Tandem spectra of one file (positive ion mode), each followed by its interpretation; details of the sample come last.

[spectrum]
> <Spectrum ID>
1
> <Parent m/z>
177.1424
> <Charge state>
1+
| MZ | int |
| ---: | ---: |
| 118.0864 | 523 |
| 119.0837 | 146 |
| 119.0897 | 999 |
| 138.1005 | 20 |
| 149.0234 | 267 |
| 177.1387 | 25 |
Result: The ion is C7H18N3O2+. What was isolated is the M+1 isotope of that ion. Observed at 474 s. Collision energy 35.

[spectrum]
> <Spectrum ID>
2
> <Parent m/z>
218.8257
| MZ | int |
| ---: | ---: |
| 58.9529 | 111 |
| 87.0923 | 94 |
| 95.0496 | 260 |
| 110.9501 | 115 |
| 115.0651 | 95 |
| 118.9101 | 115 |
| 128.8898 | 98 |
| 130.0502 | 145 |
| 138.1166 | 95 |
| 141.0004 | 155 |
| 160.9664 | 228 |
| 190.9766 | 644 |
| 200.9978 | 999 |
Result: Unknown. Observed at 475 s. Collision energy 35.

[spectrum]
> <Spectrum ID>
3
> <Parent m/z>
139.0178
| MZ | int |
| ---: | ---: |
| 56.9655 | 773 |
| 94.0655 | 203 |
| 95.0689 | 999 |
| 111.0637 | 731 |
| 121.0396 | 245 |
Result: Likely inorganic or metal-containing ion. This scan alone may not settle the call. The spectrum may be mixed. Observed at 495 s. Collision energy 35.

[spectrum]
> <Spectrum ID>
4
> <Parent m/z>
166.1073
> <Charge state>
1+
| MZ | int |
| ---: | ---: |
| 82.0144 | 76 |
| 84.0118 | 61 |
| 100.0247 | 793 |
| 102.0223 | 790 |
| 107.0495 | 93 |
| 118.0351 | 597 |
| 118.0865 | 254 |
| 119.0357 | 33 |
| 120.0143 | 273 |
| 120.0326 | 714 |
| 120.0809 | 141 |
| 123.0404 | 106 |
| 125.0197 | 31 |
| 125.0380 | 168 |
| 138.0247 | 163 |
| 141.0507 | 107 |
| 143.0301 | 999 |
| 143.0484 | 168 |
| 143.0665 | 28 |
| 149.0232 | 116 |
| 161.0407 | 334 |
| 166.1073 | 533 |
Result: Ion formula probably C6H16NO4+. The call may need more than this one scan. Some main peaks are unassigned, so the spectrum may be mixed. The spectrum may be mixed. Observed at 500 s. Collision energy 35.

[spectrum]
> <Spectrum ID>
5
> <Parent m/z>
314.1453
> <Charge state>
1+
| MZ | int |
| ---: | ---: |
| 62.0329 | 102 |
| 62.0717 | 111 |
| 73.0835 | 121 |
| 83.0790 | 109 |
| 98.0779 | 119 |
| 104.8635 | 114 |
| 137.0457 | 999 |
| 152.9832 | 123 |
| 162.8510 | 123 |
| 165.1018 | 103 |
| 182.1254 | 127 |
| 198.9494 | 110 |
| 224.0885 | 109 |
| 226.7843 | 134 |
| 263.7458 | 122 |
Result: Candidate ion formulas, none certain: C12H20N5O5+ (score 0.17, explains 35%). Low-mass fragments fit 137.0457 C5H5N4O+. Observed at 497 s. Collision energy 35.

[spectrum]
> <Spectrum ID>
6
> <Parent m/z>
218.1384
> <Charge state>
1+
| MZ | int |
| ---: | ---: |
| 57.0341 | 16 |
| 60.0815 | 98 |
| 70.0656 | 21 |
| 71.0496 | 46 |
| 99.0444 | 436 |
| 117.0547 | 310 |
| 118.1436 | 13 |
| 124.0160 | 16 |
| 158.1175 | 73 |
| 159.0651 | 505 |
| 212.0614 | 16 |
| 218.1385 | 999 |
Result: Assigned ions: 159.0651 C7H11O4+, 158.1175 C8H16NO2+, 117.0547 C5H9O3+, 99.0444 C5H7O2+, 71.0496 C4H7O+, 60.0815 C3H10N+. Likely formula C10H20NO4 ([M]+, ion C10H20NO4+). Observed at 496 s. Collision energy 35.

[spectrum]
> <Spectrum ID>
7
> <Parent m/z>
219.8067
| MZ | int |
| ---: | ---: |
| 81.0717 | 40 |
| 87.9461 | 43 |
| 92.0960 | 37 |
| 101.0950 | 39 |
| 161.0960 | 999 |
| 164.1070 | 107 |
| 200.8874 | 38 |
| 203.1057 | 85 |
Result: No annotation. Observed at 474 s. Collision energy 35.

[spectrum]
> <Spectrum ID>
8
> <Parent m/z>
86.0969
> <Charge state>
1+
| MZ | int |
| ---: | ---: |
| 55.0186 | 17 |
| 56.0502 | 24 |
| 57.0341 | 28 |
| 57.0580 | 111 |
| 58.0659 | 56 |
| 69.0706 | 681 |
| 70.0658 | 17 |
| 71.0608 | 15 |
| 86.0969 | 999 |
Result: Precursor loses NH3 to 69.0706. Low-mass fragments fit 69.0706 C5H9+. Observed at 469 s. Collision energy 35.

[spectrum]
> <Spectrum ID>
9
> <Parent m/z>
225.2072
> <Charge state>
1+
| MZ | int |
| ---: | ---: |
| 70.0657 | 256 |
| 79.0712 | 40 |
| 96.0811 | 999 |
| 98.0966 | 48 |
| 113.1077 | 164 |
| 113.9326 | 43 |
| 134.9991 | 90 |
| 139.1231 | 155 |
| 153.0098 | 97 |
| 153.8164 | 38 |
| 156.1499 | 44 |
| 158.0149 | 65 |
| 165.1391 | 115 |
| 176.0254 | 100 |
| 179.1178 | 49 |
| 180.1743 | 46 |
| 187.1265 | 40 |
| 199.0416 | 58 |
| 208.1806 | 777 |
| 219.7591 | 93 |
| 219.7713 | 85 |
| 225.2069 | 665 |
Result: Fragment formulas: 208.1806 C12H22N3+, 96.0811 C6H10N+, 70.0657 C4H8N+. Likely formula C12H24N4 ([M+H]+, ion C12H25N4+). Observed at 498 s. Collision energy 35.
Chance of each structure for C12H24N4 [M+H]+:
- CC1CC2NC(C)NC3NC(C)CC(N1)C23: 0.14
- 5,12-dimethyl-1,4,8,11-tetrazacyclotetradeca-4,11-diene, CC1=NCCNCCC(C)=NCCNCC1: 0.10
- CC1CC2NC(C)CC3NC(C)CC(N1)N32: 0.04
- not listed: 0.72

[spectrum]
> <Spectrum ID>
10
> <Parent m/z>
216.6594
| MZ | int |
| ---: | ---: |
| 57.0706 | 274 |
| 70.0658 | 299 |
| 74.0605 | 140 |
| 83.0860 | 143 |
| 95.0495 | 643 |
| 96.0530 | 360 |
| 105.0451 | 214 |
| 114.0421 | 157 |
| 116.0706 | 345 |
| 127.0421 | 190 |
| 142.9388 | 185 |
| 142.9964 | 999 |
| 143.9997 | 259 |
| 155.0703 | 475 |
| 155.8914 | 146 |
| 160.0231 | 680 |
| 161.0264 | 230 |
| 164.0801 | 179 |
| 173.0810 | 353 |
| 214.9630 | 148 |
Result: Not annotated. Observed at 471 s. Collision energy 35.

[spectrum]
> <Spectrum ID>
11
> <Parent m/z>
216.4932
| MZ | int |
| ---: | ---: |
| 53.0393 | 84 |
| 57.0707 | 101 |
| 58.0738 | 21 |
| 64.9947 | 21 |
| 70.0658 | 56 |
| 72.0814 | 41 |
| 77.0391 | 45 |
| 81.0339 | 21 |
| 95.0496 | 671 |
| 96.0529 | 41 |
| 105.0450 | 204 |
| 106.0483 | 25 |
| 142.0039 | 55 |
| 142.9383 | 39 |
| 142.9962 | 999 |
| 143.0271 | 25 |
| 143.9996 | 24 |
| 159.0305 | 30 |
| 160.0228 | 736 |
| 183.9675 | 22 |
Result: Not annotated. Observed at 477 s. Collision energy 35.

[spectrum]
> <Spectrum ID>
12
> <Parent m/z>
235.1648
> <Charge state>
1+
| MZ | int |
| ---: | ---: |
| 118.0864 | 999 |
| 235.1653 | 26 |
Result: The ion is C10H23N2O4+. This scan alone may not settle the call. Observed at 467 s. Collision energy 35.

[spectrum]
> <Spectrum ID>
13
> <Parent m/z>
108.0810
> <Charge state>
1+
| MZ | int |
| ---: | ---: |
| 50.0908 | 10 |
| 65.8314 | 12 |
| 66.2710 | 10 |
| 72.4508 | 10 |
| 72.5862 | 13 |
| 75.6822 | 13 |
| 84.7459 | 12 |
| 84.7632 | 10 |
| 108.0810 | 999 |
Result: Ion formula probably C7H10N+. Possibly formed in the source. Observed at 514 s. Collision energy 35.

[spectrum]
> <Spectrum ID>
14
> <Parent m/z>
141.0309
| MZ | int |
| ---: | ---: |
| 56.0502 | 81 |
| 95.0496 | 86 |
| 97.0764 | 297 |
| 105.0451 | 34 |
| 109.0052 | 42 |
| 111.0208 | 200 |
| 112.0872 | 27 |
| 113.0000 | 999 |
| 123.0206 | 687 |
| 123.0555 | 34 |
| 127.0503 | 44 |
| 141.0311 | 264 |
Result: Main product ions: 123.0206 C3H8O3P+, 113.0000 CH6O4P+. Likely formula C3H9O4P ([M+H]+, ion C3H10O4P+). Likely class: Organic phosphonic acids and derivatives. The spectrum may be mixed. Observed at 478 s. Collision energy 35.
Chance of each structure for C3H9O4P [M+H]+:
- 2-hydroxyethyl(methoxy)phosphinic acid, COP(=O)(O)CCO: 0.43
- not listed: 0.57

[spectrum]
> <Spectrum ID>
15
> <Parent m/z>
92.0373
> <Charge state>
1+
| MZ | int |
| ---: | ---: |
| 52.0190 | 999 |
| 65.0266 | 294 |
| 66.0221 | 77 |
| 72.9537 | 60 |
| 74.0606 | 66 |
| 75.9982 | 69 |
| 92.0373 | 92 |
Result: Precursor loses HCN to 65.0266. Observed at 487 s. Collision energy 35.

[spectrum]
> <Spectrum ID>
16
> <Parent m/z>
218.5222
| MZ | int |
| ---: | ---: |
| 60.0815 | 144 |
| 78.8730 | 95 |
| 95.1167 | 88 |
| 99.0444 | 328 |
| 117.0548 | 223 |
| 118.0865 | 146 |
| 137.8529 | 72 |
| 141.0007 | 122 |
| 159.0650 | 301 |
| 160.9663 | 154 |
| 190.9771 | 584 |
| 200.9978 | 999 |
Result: Not annotated. Observed at 478 s. Collision energy 35.

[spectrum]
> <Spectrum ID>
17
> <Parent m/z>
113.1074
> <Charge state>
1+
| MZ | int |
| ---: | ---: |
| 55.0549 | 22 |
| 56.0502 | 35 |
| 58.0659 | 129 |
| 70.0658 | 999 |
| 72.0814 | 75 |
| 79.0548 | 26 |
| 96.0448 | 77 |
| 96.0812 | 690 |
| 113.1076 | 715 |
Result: Precursor loses NH3 to 96.0812. Low-mass fragments fit 96.0812 C6H10N+, 72.0814 C4H10N+, 70.0658 C4H8N+. Observed at 484 s. Collision energy 35.

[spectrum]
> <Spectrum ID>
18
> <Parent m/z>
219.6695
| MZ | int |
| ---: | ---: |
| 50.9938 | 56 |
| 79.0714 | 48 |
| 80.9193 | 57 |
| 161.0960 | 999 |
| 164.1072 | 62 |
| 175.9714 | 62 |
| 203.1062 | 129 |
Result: No annotation. Observed at 473 s. Collision energy 35.

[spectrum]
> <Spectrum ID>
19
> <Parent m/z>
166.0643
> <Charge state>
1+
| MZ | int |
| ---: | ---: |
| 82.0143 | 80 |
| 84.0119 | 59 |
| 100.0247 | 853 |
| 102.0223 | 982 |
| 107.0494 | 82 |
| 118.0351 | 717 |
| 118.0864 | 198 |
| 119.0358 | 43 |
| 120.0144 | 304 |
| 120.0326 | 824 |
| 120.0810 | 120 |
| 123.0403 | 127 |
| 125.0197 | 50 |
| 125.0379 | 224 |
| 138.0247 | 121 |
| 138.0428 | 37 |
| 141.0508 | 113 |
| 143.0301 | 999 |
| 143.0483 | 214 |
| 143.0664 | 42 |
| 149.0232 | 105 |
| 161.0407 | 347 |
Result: Low-mass fragments fit 118.0864 C5H12NO2+, 107.0494 C7H7O+. The spectrum may be mixed. Observed at 502 s. Collision energy 35.

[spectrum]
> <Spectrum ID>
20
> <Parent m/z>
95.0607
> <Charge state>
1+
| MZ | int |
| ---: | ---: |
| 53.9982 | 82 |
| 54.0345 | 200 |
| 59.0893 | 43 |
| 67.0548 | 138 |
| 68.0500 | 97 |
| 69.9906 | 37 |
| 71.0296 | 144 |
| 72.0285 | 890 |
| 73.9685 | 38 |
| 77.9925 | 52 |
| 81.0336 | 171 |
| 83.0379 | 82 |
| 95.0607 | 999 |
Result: Low-mass fragments fit 68.0500 C4H6N+, 67.0548 C5H7+. The spectrum may be mixed. Observed at 503 s. Collision energy 35.

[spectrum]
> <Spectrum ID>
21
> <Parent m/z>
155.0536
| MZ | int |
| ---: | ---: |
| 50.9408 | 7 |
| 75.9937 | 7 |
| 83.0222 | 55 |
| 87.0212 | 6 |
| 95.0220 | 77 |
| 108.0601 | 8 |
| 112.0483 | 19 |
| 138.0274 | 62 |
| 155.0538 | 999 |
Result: Fragments: 138.0274 C3H5N3NaO2+, 95.0220 C2H4N2NaO+. [M+Na]+ of C3H8N4O2, probably methylenediurea, NC(=O)NCNC(N)=O. Likely class: Organic carbonic acids and derivatives. Observed at 480 s. Collision energy 35.
Chance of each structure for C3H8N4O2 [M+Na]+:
- methylenediurea, NC(=O)NCNC(N)=O: 0.77
- not listed: 0.23

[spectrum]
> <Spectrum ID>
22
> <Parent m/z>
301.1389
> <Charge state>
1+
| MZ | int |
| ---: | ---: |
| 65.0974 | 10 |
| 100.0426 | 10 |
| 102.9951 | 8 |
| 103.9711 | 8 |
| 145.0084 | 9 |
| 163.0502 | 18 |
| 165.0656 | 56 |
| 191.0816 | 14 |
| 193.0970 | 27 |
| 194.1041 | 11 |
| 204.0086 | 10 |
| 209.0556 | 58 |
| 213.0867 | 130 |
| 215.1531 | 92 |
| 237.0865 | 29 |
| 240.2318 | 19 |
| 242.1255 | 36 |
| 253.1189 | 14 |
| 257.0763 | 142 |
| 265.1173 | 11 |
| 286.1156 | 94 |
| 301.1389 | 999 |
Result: Assigned ions: 213.0867 C9H13N2O4+, 193.0970 C10H13N2O2+, 165.0656 C8H9N2O2+, 163.0502 C8H7N2O2+. Likely formula C13H20N2O6 ([M+H]+, ion C13H21N2O6+). Observed at 512 s. Collision energy 35.

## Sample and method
Acquired on: Q Exactive
Time: 96 hours
Dose: 90 nM
Treatment: 13C7,15N-labelled homarine
Setting: Puget Sound seawater, 8 m depth, summer
Material: marine particulate matter on filter
Method: HILIC positive mode DDA
Latitude and longitude as deposited: 48.15 N, 123.01 W
Title: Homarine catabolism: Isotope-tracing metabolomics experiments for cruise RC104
